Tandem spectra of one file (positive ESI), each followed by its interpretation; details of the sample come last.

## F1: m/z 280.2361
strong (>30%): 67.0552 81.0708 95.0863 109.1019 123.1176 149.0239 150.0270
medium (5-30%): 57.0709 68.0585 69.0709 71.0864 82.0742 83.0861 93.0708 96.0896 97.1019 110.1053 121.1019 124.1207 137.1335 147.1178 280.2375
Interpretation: Ion formula C18H31O2+; adduct and structure open. The selected precursor is its M+1 isotope peak. Confidence 0.97. It comes off at 19.7 min.

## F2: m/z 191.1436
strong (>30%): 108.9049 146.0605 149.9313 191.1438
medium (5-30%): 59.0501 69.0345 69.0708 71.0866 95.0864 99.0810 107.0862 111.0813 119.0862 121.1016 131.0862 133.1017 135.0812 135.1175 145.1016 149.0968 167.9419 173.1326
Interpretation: Ion C13H19O+, likely [M+H]+ of C13H18O; structure open. It comes off at 19.7 min.

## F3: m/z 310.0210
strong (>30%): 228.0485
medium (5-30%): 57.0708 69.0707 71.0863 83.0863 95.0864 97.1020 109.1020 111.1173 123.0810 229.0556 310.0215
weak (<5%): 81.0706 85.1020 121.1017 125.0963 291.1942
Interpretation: Ranked ion formulas (unconfirmed): C7H13NNaO9S+ (score 0.10, explains 63%). Small ions: 109.1020 C8H13+, 97.1020 C7H13+, 95.0864 C7H11+, 83.0863 C6H11+, 71.0863 C5H11+, 69.0707 C5H9+, 57.0708 C4H9+. It comes off at 19.4 min.

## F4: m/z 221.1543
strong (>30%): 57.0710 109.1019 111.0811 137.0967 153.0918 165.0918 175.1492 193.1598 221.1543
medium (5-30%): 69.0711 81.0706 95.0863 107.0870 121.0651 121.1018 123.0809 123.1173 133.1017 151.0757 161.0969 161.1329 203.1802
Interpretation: Ion C14H21O2+, likely [M+H]+ of C14H20O2; structure open. Confidence 0.78. It comes off at 19.7 min.
Annotated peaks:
  57.0710 C4H9+ (C10H12O2 lost)
  69.0711 C5H9+ (C9H12O2 lost)
  81.0706 C6H9+ (C8H12O2 lost)
  95.0863 C7H11+ (C7H10O2 lost)
  107.0870 C8H11+ (C6H10O2 lost)
  109.1019 C8H13+ (C6H8O2 lost)
  111.0811 C7H11O+ (C7H10O lost)
  121.0651 C8H9O+ (C6H12O lost)
  121.1018 C9H13+ (C5H8O2 lost)
  123.0809 C8H11O+ (C6H10O lost)
  123.1173 C9H15+ (C5H6O2 lost)
  133.1017 C10H13+ (C4H8O2 lost)
  137.0967 C9H13O+ (C5H8O lost)
  151.0757 C9H11O2+ (C5H10 lost)
  153.0918 C9H13O2+ (C5H8 lost)
  161.0969 C11H13O+ (C3H8O lost)
  161.1329 C12H17+ (C2H4O2 lost)
  165.0918 C10H13O2+ (C4H8 lost)
  175.1492 C13H19+ (CH2O2 lost)
  193.1598 C13H21O+ (CO lost)
  221.1543 precursor
Structure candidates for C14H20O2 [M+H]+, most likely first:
  2,6-Di-tert-butyl-1,4-benzoquinone, CC(C)(C)C1=CC(=O)C=C(C(C)(C)C)C1=O, p=0.29
  3,5-Di-tert-butyl-o-benzoquinone, CC(C)(C)C1=CC(=O)C(=O)C(C(C)(C)C)=C1, p=0.07
  CC(C)(C)C1=CC(=O)C(C(C)(C)C)=CC1=O, p=0.05
  something else, p=0.59

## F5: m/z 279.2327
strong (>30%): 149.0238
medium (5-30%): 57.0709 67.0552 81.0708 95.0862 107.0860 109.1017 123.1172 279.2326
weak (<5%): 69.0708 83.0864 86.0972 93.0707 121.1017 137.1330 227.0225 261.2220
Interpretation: Ion formula C18H31O2+; adduct and structure open. Much of the strong signal is not assigned to this ion. It comes off at 19.6 min.

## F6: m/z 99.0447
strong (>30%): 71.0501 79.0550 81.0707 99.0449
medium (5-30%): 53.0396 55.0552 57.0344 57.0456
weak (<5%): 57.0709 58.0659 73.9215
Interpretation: Ion C5H7O2+, likely [M+H]+ of C5H6O2; structure open. It comes off at 19.5 min.

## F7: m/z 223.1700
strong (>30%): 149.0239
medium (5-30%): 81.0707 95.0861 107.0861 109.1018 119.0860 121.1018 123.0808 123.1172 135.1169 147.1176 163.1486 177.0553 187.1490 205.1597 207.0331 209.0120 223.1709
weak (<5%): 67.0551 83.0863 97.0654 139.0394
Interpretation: Ion formula C14H23O2+; adduct and structure open. It comes off at 19.5 min.

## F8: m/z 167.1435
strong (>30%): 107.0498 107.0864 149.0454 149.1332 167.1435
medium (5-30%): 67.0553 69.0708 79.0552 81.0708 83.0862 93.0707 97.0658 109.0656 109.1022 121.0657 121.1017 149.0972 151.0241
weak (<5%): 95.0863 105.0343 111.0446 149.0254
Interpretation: Ion formula C11H19O+; adduct and structure open. It comes off at 19.5 min.

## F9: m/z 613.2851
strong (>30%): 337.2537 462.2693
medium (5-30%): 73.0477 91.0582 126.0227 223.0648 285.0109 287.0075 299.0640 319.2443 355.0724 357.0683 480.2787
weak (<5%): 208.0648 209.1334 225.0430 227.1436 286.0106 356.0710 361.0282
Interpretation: [M+NH4]+ of C26H45NO10S2; a weak lead is 3-Sulfocholyltaurine, CC(CCC(=O)NCCS(=O)(=O)O)C1CCC2C3C(O)CC4CC(OS(=O)(=O)O)CCC4(C)C3CC(O)C12C or something close to it. Class: Steroids and steroid derivatives. Confidence 0.52. It comes off at 19.6 min.
Annotated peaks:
  91.0582 C4H11S+
  126.0227 C2H8NO3S+
  223.0648 C8H15O5S+
  227.1436 C16H19O+
  285.0109 C8H13O7S2+
  355.0724 C12H19O10S+
  357.0683 C12H21O8S2+
Structure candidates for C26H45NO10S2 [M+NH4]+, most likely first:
  3-Sulfocholyltaurine, CC(CCC(=O)NCCS(=O)(=O)O)C1CCC2C3C(O)CC4CC(OS(=O)(=O)O)CCC4(C)C3CC(O)C12C, p=0.26
  CC(CCC(=O)NCCS(=O)(=O)O)C1CCC2C3C(OS(=O)(=O)O)CC4CC(O)CCC4(C)C3CC(O)C12C, p=0.14
  CC(CCC(=O)NCCS(=O)(=O)O)C1CCC2C3C(O)CC4CC(O)CCC4(C)C3CC(OS(=O)(=O)O)C12C (in silico), p=0.03
  something else, p=0.57

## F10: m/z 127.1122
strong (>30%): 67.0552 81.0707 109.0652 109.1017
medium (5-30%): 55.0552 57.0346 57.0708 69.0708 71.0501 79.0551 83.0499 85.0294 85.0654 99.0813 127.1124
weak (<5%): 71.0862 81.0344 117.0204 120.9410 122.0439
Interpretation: Ion C8H15O+, likely [M+H]+ of C8H14O; structure open. Confidence 0.86. It comes off at 19.8 min.
Annotated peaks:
  55.0552 C4H7+ (C4H8O lost)
  57.0346 C3H5O+ (C5H10 lost)
  57.0708 C4H9+ (C4H6O lost)
  67.0552 C5H7+ (C3H8O lost)
  69.0708 C5H9+ (C3H6O lost)
  71.0501 C4H7O+ (C4H8 lost)
  71.0862 C5H11+ (C3H4O lost)
  79.0551 C6H7+ (C2H8O lost)
  81.0707 C6H9+ (C2H6O lost)
  83.0499 C5H7O+ (C3H8 lost)
  85.0654 C5H9O+ (C3H6 lost)
  99.0813 C6H11O+ (C2H4 lost)
  109.1017 C8H13+ (H2O lost)
  127.1124 precursor

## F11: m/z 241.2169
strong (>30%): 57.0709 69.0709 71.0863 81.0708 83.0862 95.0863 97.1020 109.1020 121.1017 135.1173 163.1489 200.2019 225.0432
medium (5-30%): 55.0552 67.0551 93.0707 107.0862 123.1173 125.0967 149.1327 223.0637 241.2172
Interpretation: Ion formula C15H29O2+; adduct and structure open. Confidence 1.00. It comes off at 19.4 min.
Annotated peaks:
  55.0552 C4H7+ (C11H22O2 lost)
  57.0709 C4H9+ (C11H20O2 lost)
  67.0551 C5H7+ (C10H22O2 lost)
  69.0709 C5H9+ (C10H20O2 lost)
  71.0863 C5H11+ (C10H18O2 lost)
  81.0708 C6H9+ (C9H20O2 lost)
  83.0862 C6H11+ (C9H18O2 lost)
  93.0707 C7H9+ (C8H20O2 lost)
  95.0863 C7H11+ (C8H18O2 lost)
  97.1020 C7H13+ (C8H16O2 lost)
  107.0862 C8H11+ (C7H18O2 lost)
  109.1020 C8H13+ (C7H16O2 lost)
  121.1017 C9H13+ (C6H16O2 lost)
  123.1173 C9H15+ (C6H14O2 lost)
  125.0967 C8H13O+ (C7H16O lost)
  163.1489 C12H19+ (C3H10O2 lost)
  241.2172 precursor

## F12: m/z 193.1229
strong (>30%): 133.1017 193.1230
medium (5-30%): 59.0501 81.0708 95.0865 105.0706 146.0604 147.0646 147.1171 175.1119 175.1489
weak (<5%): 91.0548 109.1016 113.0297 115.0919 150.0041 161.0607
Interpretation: Ion C12H17O2+, likely [M+H]+ of C12H16O2; structure open. Confidence 0.84. It comes off at 19.7 min.
Annotated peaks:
  59.0501 C3H7O+ (C9H10O lost)
  81.0708 C6H9+ (C6H8O2 lost)
  91.0548 C7H7+ (C5H10O2 lost)
  95.0865 C7H11+ (C5H6O2 lost)
  105.0706 C8H9+ (C4H8O2 lost)
  109.1016 C8H13+ (C4H4O2 lost)
  133.1017 C10H13+ (C2H4O2 lost)
  147.1171 C11H15+ (CH2O2 lost)
  175.1119 C12H15O+ (H2O lost)
  193.1230 precursor

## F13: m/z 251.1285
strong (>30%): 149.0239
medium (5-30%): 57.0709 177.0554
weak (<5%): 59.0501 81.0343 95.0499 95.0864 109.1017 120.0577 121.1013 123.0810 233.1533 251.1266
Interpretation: Ion C14H19O4+, likely [M+H]+ of C14H18O4; structure open. Confidence 0.96. It comes off at 19.5 min.
Annotated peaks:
  57.0709 C4H9+ (C10H10O4 lost)
  59.0501 C3H7O+ (C11H12O3 lost)
  149.0239 C8H5O3+ (C6H14O lost)
  177.0554 C10H9O3+ (C4H10O lost)
  251.1266 precursor
Structure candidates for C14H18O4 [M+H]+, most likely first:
  2-O-butyl 1-O-ethyl benzene-1,2-dicarboxylate, CCCCOC(=O)c1ccccc1C(=O)OCC, p=0.30
  1-O-ethyl 2-O-(2-methylpropyl) benzene-1,2-dicarboxylate, CCOC(=O)c1ccccc1C(=O)OCC(C)C, p=0.04
  something else, p=0.66

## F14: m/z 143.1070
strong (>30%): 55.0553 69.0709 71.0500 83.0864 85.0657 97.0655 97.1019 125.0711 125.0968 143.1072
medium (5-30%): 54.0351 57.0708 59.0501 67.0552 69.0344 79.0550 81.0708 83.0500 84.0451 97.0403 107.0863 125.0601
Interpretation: Ion C8H15O2+, likely [M+H]+ of C8H14O2; structure open. Confidence 0.83. It comes off at 19.7 min.
Annotated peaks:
  55.0553 C4H7+ (C4H8O2 lost)
  57.0708 C4H9+ (C4H6O2 lost)
  59.0501 C3H7O+ (C5H8O lost)
  67.0552 C5H7+ (C3H8O2 lost)
  69.0344 C4H5O+ (C4H10O lost)
  69.0709 C5H9+ (C3H6O2 lost)
  71.0500 C4H7O+ (C4H8O lost)
  79.0550 C6H7+ (C2H8O2 lost)
  81.0708 C6H9+ (C2H6O2 lost)
  83.0500 C5H7O+ (C3H8O lost)
  83.0864 C6H11+ (C2H4O2 lost)
  85.0657 C5H9O+ (C3H6O lost)
  97.0655 C6H9O+ (C2H6O lost)
  97.1019 C7H13+ (CH2O2 lost)
  107.0863 C8H11+ (2 H2O lost)
  125.0968 C8H13O+ (H2O lost)
  143.1072 precursor

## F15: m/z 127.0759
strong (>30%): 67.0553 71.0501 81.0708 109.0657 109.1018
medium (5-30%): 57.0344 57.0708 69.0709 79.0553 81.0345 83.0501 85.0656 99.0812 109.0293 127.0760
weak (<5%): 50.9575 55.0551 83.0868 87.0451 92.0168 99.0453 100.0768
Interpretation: Ion C7H11O2+, likely [M+H]+ of C7H10O2; structure open. Confidence 0.87. It comes off at 19.7 min.
Annotated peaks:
  55.0551 C4H7+ (C3H4O2 lost)
  57.0344 C3H5O+ (C4H6O lost)
  57.0708 C4H9+ (C3H2O2 lost)
  67.0553 C5H7+ (C2H4O2 lost)
  69.0709 C5H9+ (C2H2O2 lost)
  71.0501 C4H7O+ (C3H4O lost)
  79.0553 C6H7+ (CH4O2 lost)
  81.0345 C5H5O+ (C2H6O lost)
  81.0708 C6H9+ (CH2O2 lost)
  83.0501 C5H7O+ (C2H4O lost)
  83.0868 C6H11+ (CO2 lost)
  85.0656 C5H9O+ (C2H2O lost)
  87.0451 C4H7O2+ (C3H4 lost)
  99.0812 C6H11O+ (CO lost)
  109.0657 C7H9O+ (H2O lost)
  127.0760 precursor

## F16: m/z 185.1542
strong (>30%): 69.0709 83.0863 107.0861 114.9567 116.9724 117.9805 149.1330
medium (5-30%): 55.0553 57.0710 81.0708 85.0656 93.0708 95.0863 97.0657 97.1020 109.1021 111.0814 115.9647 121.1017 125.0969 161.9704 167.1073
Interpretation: Ion C11H21O2+, likely [M+H]+ of C11H20O2; structure open. Confidence 0.95. It comes off at 19.5 min.
Annotated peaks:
  55.0553 C4H7+ (C7H14O2 lost)
  57.0710 C4H9+ (C7H12O2 lost)
  69.0709 C5H9+ (C6H12O2 lost)
  81.0708 C6H9+ (C5H12O2 lost)
  83.0863 C6H11+ (C5H10O2 lost)
  85.0656 C5H9O+ (C6H12O lost)
  93.0708 C7H9+ (C4H12O2 lost)
  95.0863 C7H11+ (C4H10O2 lost)
  97.0657 C6H9O+ (C5H12O lost)
  97.1020 C7H13+ (C4H8O2 lost)
  107.0861 C8H11+ (C3H10O2 lost)
  109.1021 C8H13+ (C3H8O2 lost)
  111.0814 C7H11O+ (C4H10O lost)
  121.1017 C9H13+ (C2H8O2 lost)
  125.0969 C8H13O+ (C3H8O lost)
  149.1330 C11H17+ (2 H2O lost)

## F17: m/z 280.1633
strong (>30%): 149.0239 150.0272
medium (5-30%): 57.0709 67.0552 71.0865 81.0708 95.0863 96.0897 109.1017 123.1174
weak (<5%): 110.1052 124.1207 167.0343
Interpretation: Ion C16H23O4+, likely [M+H]+ of C16H22O4; structure open. The selected precursor is its M+1 isotope peak. Confidence 0.93. It comes off at 19.7 min.

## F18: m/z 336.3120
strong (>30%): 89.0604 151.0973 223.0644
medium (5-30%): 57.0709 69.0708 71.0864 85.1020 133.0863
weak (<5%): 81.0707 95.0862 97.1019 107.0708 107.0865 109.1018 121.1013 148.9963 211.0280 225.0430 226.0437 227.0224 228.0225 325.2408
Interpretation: Likely Triethylene Glycol Monododecyl Ether, CCCCCCCCCCCCOCCOCCOCCO or a close isomer (C18H38O4, [M+NH4]+). Confidence 0.76. It comes off at 19.8 min.
Annotated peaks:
  57.0709 C4H9+
  69.0708 C5H9+
  71.0864 C5H11+
  85.1020 C6H13+
  97.1019 C7H13+
  151.0973 C6H15O4+ (C12H27N lost)
Structure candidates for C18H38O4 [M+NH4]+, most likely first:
  Triethylene Glycol Monododecyl Ether, CCCCCCCCCCCCOCCOCCOCCO, p=0.76
  2-[2-[2-(10-methylundecoxy)ethoxy]ethoxy]ethanol, CC(C)CCCCCCCCCOCCOCCOCCO, p=0.03
  something else, p=0.21

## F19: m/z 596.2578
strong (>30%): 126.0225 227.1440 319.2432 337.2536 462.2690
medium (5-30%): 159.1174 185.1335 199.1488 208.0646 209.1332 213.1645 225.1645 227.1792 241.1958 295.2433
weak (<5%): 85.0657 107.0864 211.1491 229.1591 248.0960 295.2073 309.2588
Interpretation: [M+H]+ of C26H45NO10S2; a weak lead is 3-Sulfocholyltaurine, CC(CCC(=O)NCCS(=O)(=O)O)C1CCC2C3C(O)CC4CC(OS(=O)(=O)O)CCC4(C)C3CC(O)C12C or something close to it. Confidence 0.52. It comes off at 19.5 min.
Annotated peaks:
  85.0657 C5H9O+
  107.0864 C8H11+
  126.0225 C2H8NO3S+
  159.1174 C12H15+
  185.1335 C14H17+
  199.1488 C15H19+
  208.0646 C7H14NO4S+
  209.1332 C16H17+
  211.1491 C16H19+
  213.1645 C16H21+
  225.1645 C17H21+
  227.1440 C16H19O+
  229.1591 C16H21O+
  241.1958 C18H25+
  248.0960 C10H18NO4S+
  295.2073 C21H27O+
  295.2433 C22H31+
  309.2588 C23H33+
  319.2432 C24H31+
  337.2536 C24H33O+
Structure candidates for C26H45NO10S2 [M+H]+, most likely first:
  3-Sulfocholyltaurine, CC(CCC(=O)NCCS(=O)(=O)O)C1CCC2C3C(O)CC4CC(OS(=O)(=O)O)CCC4(C)C3CC(O)C12C, p=0.40
  CC(CCC(=O)NCCS(=O)(=O)O)C1CCC2C3C(OS(=O)(=O)O)CC4CC(O)CCC4(C)C3CC(O)C12C, p=0.13
  CC(CCC(=O)NCCS(=O)(=O)O)C1CCC2C3C(OS(=O)(=O)O)C(O)C4CC(O)CCC4(C)C3CCC12C, p=0.06
  something else, p=0.41

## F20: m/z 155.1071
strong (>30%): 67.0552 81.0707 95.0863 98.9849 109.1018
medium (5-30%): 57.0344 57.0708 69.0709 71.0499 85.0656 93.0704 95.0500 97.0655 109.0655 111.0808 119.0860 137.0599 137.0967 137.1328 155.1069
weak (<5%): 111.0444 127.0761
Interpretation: Ion C9H15O2+, likely [M+H]+ of C9H14O2; structure open. Confidence 0.85. It comes off at 19.7 min.
Annotated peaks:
  57.0344 C3H5O+ (C6H10O lost)
  57.0708 C4H9+ (C5H6O2 lost)
  67.0552 C5H7+ (C4H8O2 lost)
  69.0709 C5H9+ (C4H6O2 lost)
  71.0499 C4H7O+ (C5H8O lost)
  81.0707 C6H9+ (C3H6O2 lost)
  85.0656 C5H9O+ (C4H6O lost)
  93.0704 C7H9+ (C2H6O2 lost)
  95.0500 C6H7O+ (C3H8O lost)
  95.0863 C7H11+ (C2H4O2 lost)
  97.0655 C6H9O+ (C3H6O lost)
  109.0655 C7H9O+ (C2H6O lost)
  109.1018 C8H13+ (CH2O2 lost)
  111.0444 C6H7O2+ (C3H8 lost)
  111.0808 C7H11O+ (C2H4O lost)
  119.0860 C9H11+ (2 H2O lost)
  127.0761 C7H11O2+ (C2H4 lost)
  137.0967 C9H13O+ (H2O lost)
  155.1069 precursor

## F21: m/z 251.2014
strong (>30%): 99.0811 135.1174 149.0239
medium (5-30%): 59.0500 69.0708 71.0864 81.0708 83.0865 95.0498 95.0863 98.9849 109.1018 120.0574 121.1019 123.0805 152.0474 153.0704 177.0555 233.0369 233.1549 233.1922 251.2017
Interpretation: Tentative composition C16H27O2+. Confidence 0.59. It comes off at 19.6 min.
Annotated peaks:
  59.0500 C3H7O+ (C13H20O lost)
  69.0708 C5H9+ (C11H18O2 lost)
  71.0864 C5H11+ (C11H16O2 lost)
  81.0708 C6H9+ (C10H18O2 lost)
  83.0865 C6H11+ (C10H16O2 lost)
  95.0498 C6H7O+ (C10H20O lost)
  95.0863 C7H11+ (C9H16O2 lost)
  99.0811 C6H11O+ (C10H16O lost)
  109.1018 C8H13+ (C8H14O2 lost)
  121.1019 C9H13+ (C7H14O2 lost)
  123.0805 C8H11O+ (C8H16O lost)
  135.1174 C10H15+ (C6H12O2 lost)
  233.1922 C16H25O+ (H2O lost)
  251.2017 precursor

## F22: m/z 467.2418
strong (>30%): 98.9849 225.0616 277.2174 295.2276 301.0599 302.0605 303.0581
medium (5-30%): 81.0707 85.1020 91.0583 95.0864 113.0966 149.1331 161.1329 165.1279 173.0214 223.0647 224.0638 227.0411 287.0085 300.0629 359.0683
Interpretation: Small ions: 161.1329 C12H17+, 149.1331 C11H17+, 113.0966 C7H13O+, 95.0864 C7H11+, 85.1020 C6H13+, 81.0707 C6H9+. It comes off at 19.5 min.

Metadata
Organism or sample type: Mus musculus
Instrument: Q-Exactive
Study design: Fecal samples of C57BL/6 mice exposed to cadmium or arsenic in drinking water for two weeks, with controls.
Run details: material: feces; time: 2 weeks exposure; method: nanoLC Q-Exactive positive DDA; medium: drinking water; strain: C57BL/6
Project: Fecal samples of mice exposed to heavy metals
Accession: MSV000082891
